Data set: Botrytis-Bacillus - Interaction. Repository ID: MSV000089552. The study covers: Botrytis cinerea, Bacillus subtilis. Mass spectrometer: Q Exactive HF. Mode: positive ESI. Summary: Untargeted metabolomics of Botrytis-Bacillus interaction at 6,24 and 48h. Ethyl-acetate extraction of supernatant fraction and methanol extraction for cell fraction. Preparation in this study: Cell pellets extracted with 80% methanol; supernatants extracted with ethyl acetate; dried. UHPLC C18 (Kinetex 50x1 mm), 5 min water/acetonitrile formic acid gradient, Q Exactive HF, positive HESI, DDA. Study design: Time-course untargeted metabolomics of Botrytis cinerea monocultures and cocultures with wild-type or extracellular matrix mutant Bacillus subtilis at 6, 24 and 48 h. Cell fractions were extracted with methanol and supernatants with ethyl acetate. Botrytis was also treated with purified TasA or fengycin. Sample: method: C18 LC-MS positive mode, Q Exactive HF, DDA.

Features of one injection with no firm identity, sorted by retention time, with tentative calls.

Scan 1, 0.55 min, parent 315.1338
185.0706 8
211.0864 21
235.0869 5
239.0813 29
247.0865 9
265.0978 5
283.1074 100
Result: C17H19N2O4+; most likely C17H18N2O4 as [M+H]+. No structure assigned.

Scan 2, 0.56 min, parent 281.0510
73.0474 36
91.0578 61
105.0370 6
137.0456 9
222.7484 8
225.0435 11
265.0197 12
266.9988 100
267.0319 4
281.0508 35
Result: Reads as siloxane background ion.

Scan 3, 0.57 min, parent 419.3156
57.0706 56 C4H9+
71.0862 100 C5H11+
85.1017 40 C6H13+
136.0620 14
149.0235 85 C8H5O3+
224.2033 6
224.2247 8
Result: C26H43O4+; most likely C26H42O4 as [M+H]+. No structure assigned. Class: Benzene and substituted derivatives.
Candidates for C26H42O4 [M+H]+, with the chance of each: Diisononyl phthalate, CC(C)CCCCCCOC(=O)c1ccccc1C(=O)OCCCCCCC(C)C, p=0.30 | Bis(3,5,5-trimethylhexyl) phthalate, CC(CCOC(=O)c1ccccc1C(=O)OCCC(C)CC(C)(C)C)CC(C)(C)C, p=0.05 | bis(2,4-dimethylheptyl) benzene-1,2-dicarboxylate, CCCC(C)CC(C)COC(=O)c1ccccc1C(=O)OCC(C)CC(C)CCC, p=0.03 | not listed, p=0.62

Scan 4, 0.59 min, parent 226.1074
134.0597 5 C8H8NO+
150.0545 5 C8H8NO2+
152.0702 5 C8H10NO2+
162.0548 7 C9H8NO2+
164.0705 42 C9H10NO2+
166.0501 5 C8H8NO3+
198.0910 5
208.0609 9
208.0960 26
226.1068 100 precursor
Result: C11H16NO4+; most likely C11H15NO4 as [M+H]+. No structure assigned.

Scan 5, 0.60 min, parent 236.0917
121.0843 7
146.0600 9 C9H8NO+
148.0753 7 C9H10NO+
162.0548 15 C9H8NO2+
172.0756 9 C11H10NO+
176.0707 8 C10H10NO2+
188.0703 9 C11H10NO2+
190.0858 8 C11H12NO2+
218.0813 11 C12H12NO3+
236.0914 100 precursor
Result: C12H14NO4+; most likely C12H13NO4 as [M+H]+. No structure assigned.

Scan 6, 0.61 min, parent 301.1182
185.0708 9 C11H9N2O+
211.0865 26 C13H11N2O+
235.0863 4 C15H11N2O+
239.0813 25 C14H11N2O2+
247.0863 7 C16H11N2O+
265.0973 5 C16H13N2O2+
283.1075 100 C16H15N2O3+
301.1173 5 precursor
Result: Tentatively 3,4,5-trihydroxy-1-(9H-pyrido[3,4-b]indol-1-yl)pentan-1-one, O=C(CC(O)C(O)CO)c1nccc2c1[nH]c1ccccc12 (C16H16N2O4, [M+H]+). Class: Harmala alkaloids.
Candidates for C16H16N2O4 [M+H]+, with the chance of each: 3,4,5-trihydroxy-1-(9H-pyrido[3,4-b]indol-1-yl)pentan-1-one, O=C(CC(O)C(O)CO)c1nccc2c1[nH]c1ccccc12, p=0.64 | 3,4,5-trihydroxy-2-(9H-pyrido[3,4-b]indol-1-yl)pentanal, O=CC(c1nccc2c1[nH]c1ccccc12)C(O)C(O)CO, p=0.03 | not listed, p=0.33

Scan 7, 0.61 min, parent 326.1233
105.0701 5 C8H9+
119.0727 6
120.0807 7 C8H10N+
146.0963 100 C10H12N+
150.0907 8
192.1018 55 C11H14NO2+
223.7966 8
280.1176 39
326.1221 11 precursor
Result: C15H20NO7+; most likely C15H19NO7 as [M+H]+. No structure assigned. Class: Carboxylic acids and derivatives.

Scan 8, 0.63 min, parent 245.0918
70.0657 13 C4H8N+
86.0969 100
91.0547 29 C7H7+
120.0808 14 C8H10N+
127.0391 24 C6H7O3+
130.0653 12 C9H8N+
175.0867 20 C10H11N2O+
181.0973 15
199.0945 9
203.0815 15 C11H11N2O2+
Result: The ion is C13H13N2O3+. May be an in-source fragment.

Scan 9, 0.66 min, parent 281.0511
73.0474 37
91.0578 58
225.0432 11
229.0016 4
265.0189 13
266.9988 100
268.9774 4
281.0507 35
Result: Reads as siloxane background ion.

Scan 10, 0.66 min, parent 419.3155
57.0706 51 C4H9+
71.0861 100 C5H11+
77.0635 5
85.1018 44 C6H13+
149.0233 83 C8H5O3+
168.0453 5
303.3312 6
333.2165 5
336.1096 5
Result: C26H43O4+; most likely C26H42O4 as [M+H]+. No structure assigned. Class: Benzene and substituted derivatives.
Candidates for C26H42O4 [M+H]+, with the chance of each: Diisononyl phthalate, CC(C)CCCCCCOC(=O)c1ccccc1C(=O)OCCCCCCC(C)C, p=0.30 | Bis(3,5,5-trimethylhexyl) phthalate, CC(CCOC(=O)c1ccccc1C(=O)OCCC(C)CC(C)(C)C)CC(C)(C)C, p=0.05 | bis(2,4-dimethylheptyl) benzene-1,2-dicarboxylate, CCCC(C)CC(C)COC(=O)c1ccccc1C(=O)OCC(C)CC(C)CCC, p=0.03 | not listed, p=0.62

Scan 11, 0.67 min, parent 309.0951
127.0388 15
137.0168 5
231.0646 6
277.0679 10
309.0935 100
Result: Tentative composition C13H18NaO7+. This scan alone may not settle the call.

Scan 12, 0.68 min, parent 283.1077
91.0578 6
185.0709 23 C11H9N2O+
211.0867 64 C13H11N2O+
213.0662 7 C12H9N2O2+
235.0867 9 C15H11N2O+
239.0815 45 C14H11N2O2+
247.0865 15 C16H11N2O+
265.0966 9
268.9737 22
283.1075 100 precursor
Result: C16H15N2O3+; most likely C16H14N2O3 as [M+H]+. No structure assigned.

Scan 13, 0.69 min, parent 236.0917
121.0845 13
134.0599 9 C8H8NO+
146.0598 10 C9H8NO+
162.0547 16 C9H8NO2+
172.0756 18 C11H10NO+
176.0708 10 C10H10NO2+
190.0862 13 C11H12NO2+
200.0708 10 C12H10NO2+
218.0810 18 C12H12NO3+
236.0914 100 precursor
Result: C12H14NO4+; most likely C12H13NO4 as [M+H]+. No structure assigned.

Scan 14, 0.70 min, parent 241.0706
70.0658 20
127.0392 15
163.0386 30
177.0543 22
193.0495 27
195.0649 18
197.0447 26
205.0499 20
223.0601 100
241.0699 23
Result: Losses from the precursor: H2O to 223.0601, 2 H2O to 205.0499, CH2O2 to 195.0649, CH2O2 + H2O to 177.0543. By mass alone: 127.0392 C6H7O3+.

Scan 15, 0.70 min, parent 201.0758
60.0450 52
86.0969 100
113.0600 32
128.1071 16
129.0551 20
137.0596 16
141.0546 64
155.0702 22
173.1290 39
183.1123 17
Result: Losses from the precursor: CH2O2 to 155.0702, C2H4O2 to 141.0546, CH2O2 + H2O to 137.0596. By mass alone: 155.0702 C8H11O3+, 141.0546 C7H9O3+, 129.0551 C6H9O3+, 113.0600 C6H9O2+.

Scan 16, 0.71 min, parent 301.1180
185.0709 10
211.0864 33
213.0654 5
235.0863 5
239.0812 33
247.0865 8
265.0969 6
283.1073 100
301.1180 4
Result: The ion is C16H17N2O4+.

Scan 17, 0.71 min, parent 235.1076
60.0451 22 C2H6NO+
87.0559 9 C3H7N2O+
91.0547 6 C7H7+
120.0809 100 C8H10N+
144.0808 7 C10H10N+
161.0596 6 C10H9O2+
162.0913 19 C10H12NO+
175.0392 8 C10H7O3+
207.1128 29 C11H15N2O2+
235.1077 18 precursor
Result: [M+H]+ of C12H14N2O3; a weak lead is CYCLO(-PHE-SER), O=C1NC(Cc2ccccc2)C(=O)NC1CO or something close to it. Class: Carboxylic acids and derivatives.
Candidates, with the chance of each: CYCLO(-PHE-SER), O=C1NC(Cc2ccccc2)C(=O)NC1CO as [M+H]+, p=0.61 | Ser-phe, NC(CO)C(=O)NC(Cc1ccccc1)C(=O)O as [M+H-H2O]+, p=0.06 | not listed, p=0.33

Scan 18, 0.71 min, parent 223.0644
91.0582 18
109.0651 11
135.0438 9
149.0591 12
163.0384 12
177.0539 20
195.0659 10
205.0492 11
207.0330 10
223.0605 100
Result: By mass alone: 109.0651 C7H9O+.

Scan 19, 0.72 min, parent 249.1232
58.0657 7 C3H8N+
91.0547 100 C7H7+
120.0811 36 C8H10N+
146.0597 13 C9H8NO+
158.0966 11 C11H12N+
175.0871 19 C10H11N2O+
203.1178 30 C12H15N2O+
219.1433 15
231.1131 16 C13H15N2O2+
249.1241 11 precursor
Result: C13H17N2O3+; most likely C13H16N2O3 as [M+H]+. No structure assigned.
Candidates for C13H16N2O3 [M+H]+, with the chance of each: 3-benzyl-6-(2-hydroxyethyl)piperazine-2,5-dione, O=C1NC(Cc2ccccc2)C(=O)NC1CCO, p=0.24 | 6-benzyl-3-(hydroxymethyl)-3-methylpiperazine-2,5-dione, CC1(CO)NC(=O)C(Cc2ccccc2)NC1=O, p=0.04 | not listed, p=0.72

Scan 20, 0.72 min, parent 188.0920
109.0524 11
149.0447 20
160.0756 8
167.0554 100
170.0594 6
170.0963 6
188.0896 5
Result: Reads as siloxane background ion.

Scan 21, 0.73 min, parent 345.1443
74.0968 6 C4H12N+
97.0288 11 C5H5O2+
102.0644 7
131.1024 6
169.0760 100 C11H9N2+
313.1180 60
345.1451 88 precursor
Result: C18H21N2O5+; most likely C18H20N2O5 as [M+H]+. No structure assigned.

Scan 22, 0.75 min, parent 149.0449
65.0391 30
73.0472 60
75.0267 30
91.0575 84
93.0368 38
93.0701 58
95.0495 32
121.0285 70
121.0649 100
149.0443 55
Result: By mass alone: 95.0495 C6H7O+.

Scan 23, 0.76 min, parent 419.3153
57.0705 43 C4H9+
71.0862 100 C5H11+
85.1017 44 C6H13+
149.0234 78 C8H5O3+
164.9672 5
224.2138 15
245.9316 5
249.8420 5
261.3195 6
275.3036 6
Result: C26H43O4+; most likely C26H42O4 as [M+H]+. No structure assigned. Class: Benzene and substituted derivatives.
Candidates for C26H42O4 [M+H]+, with the chance of each: Diisononyl phthalate, CC(C)CCCCCCOC(=O)c1ccccc1C(=O)OCCCCCCC(C)C, p=0.30 | Bis(3,5,5-trimethylhexyl) phthalate, CC(CCOC(=O)c1ccccc1C(=O)OCCC(C)CC(C)(C)C)CC(C)(C)C, p=0.05 | bis(2,4-dimethylheptyl) benzene-1,2-dicarboxylate, CCCC(C)CC(C)COC(=O)c1ccccc1C(=O)OCC(C)CC(C)CCC, p=0.03 | not listed, p=0.62

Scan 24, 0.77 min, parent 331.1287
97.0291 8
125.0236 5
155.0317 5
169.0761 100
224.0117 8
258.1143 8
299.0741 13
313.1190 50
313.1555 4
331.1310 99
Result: Formula candidates: C17H19N2O5+, score 0.91. If right, neutral C17H18N2O5, [M+H]+. Under C17H19N2O5+: fragments: 313.1190 C17H17N2O4+, 169.0761 C11H9N2+, 125.0236 C6H5O3+, 97.0291 C5H5O2+. Losses from the precursor: H2O to 313.1190, C6H10O5 to 169.0761.

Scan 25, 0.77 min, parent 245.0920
70.0657 13 C4H8N+
86.0969 100
91.0546 69 C7H7+
120.0811 15 C8H10N+
130.0652 35 C9H8N+
157.0763 15 C10H9N2+
158.0596 12 C10H8NO+
175.0865 55 C10H11N2O+
203.0817 42 C11H11N2O2+
245.0937 16 precursor
Result: The ion is C13H13N2O3+. May be an in-source fragment.

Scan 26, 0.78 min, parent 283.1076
185.0708 18 C11H9N2O+
211.0863 56 C13H11N2O+
213.0656 6 C12H9N2O2+
223.0871 4 C14H11N2O+
235.0866 8 C15H11N2O+
239.0812 46 C14H11N2O2+
247.0858 11
265.0963 8
268.9785 12
283.1074 100 precursor
Result: C16H15N2O3+; most likely C16H14N2O3 as [M+H]+. No structure assigned.

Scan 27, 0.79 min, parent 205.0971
91.0547 8 C7H7+
103.0544 5 C8H7+
114.0426 8
120.0809 100 C8H10N+
131.0491 13 C9H7O+
132.0808 22 C9H10N+
148.0754 5 C9H10NO+
160.0752 6 C10H10NO+
177.1022 16 C10H13N2O+
205.0977 19 precursor
Result: [M+H]+ of C11H12N2O2; a weak lead is O=C1CNC(=O)C(Cc2ccccc2)N1 or something close to it. Class: Carboxylic acids and derivatives.
Candidates for C11H12N2O2 [M+H]+, with the chance of each: O=C1CNC(=O)C(Cc2ccccc2)N1, p=0.58 | not listed, p=0.42

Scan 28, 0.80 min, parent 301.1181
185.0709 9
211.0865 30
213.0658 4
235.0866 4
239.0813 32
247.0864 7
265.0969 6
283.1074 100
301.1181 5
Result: The ion is C16H17N2O4+.

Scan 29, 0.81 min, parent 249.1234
91.0547 100 C7H7+
105.0703 12 C8H9+
120.0809 33 C8H10N+
139.0393 14 C7H7O3+
146.0601 15 C9H8NO+
175.0882 17
203.0702 13 C12H11O3+
203.1175 36 C12H15N2O+
231.1119 15
249.1236 12 precursor
Result: C13H17N2O3+; most likely C13H16N2O3 as [M+H]+. No structure assigned.
Candidates for C13H16N2O3 [M+H]+, with the chance of each: 3-benzyl-6-(2-hydroxyethyl)piperazine-2,5-dione, O=C1NC(Cc2ccccc2)C(=O)NC1CCO, p=0.24 | 6-benzyl-3-(hydroxymethyl)-3-methylpiperazine-2,5-dione, CC1(CO)NC(=O)C(Cc2ccccc2)NC1=O, p=0.04 | not listed, p=0.72

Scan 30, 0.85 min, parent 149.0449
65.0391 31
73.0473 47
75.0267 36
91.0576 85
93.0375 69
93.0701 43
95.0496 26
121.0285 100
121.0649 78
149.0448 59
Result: By mass alone: 95.0496 C6H7O+.

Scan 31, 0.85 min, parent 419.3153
57.0705 59 C4H9+
71.0862 100 C5H11+
85.1016 46 C6H13+
109.9277 5
149.0233 83 C8H5O3+
219.7767 14
219.8034 19
239.9670 6
303.7363 5
398.7355 5
Result: C26H43O4+; most likely C26H42O4 as [M+H]+. No structure assigned. Class: Benzene and substituted derivatives.
Candidates for C26H42O4 [M+H]+, with the chance of each: Diisononyl phthalate, CC(C)CCCCCCOC(=O)c1ccccc1C(=O)OCCCCCCC(C)C, p=0.30 | Bis(3,5,5-trimethylhexyl) phthalate, CC(CCOC(=O)c1ccccc1C(=O)OCCC(C)CC(C)(C)C)CC(C)(C)C, p=0.05 | bis(2,4-dimethylheptyl) benzene-1,2-dicarboxylate, CCCC(C)CC(C)COC(=O)c1ccccc1C(=O)OCC(C)CC(C)CCC, p=0.03 | not listed, p=0.62

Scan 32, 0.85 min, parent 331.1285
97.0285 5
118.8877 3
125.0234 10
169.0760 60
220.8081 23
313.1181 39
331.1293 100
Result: Losses from the precursor: H2O to 313.1181, C6H10O5 to 169.0760. By mass alone: 125.0234 C6H5O3+, 97.0285 C5H5O2+.

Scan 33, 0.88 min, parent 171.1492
55.0550 13 C4H7+
72.0449 94 C3H6NO+
72.0813 11 C4H10N+
83.0859 24 C6H11+
89.0714 100 C3H9N2O+
100.1127 13 C6H14N+
111.0445 15
125.0599 15
153.0548 13
171.1492 87 precursor
Result: Tentatively 3-Cyclohexyl-1,1-dimethylurea, CN(C)C(=O)NC1CCCCC1 (C9H18N2O, [M+H]+).
Candidates for C9H18N2O [M+H]+, with the chance of each: 3-Cyclohexyl-1,1-dimethylurea, CN(C)C(=O)NC1CCCCC1, p=0.54 | not listed, p=0.46

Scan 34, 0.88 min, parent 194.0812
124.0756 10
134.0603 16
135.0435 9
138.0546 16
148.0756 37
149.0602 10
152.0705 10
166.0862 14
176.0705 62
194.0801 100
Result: Formula candidates: C10H12NO3+, score 0.96. If right, neutral C10H11NO3, [M+H]+. Under C10H12NO3+: assigned ions: 176.0705 C10H10NO2+, 166.0862 C9H12NO2+, 152.0705 C8H10NO2+, 149.0602 C9H9O2+, 148.0756 C9H10NO+, 138.0546 C7H8NO2+, 135.0435 C8H7O2+, 134.0603 C8H8NO+, 124.0756 C7H10NO+. Losses from the precursor: H2O to 176.0705, CO to 166.0862, CH2O2 to 148.0756, C2H4O2 to 134.0603.
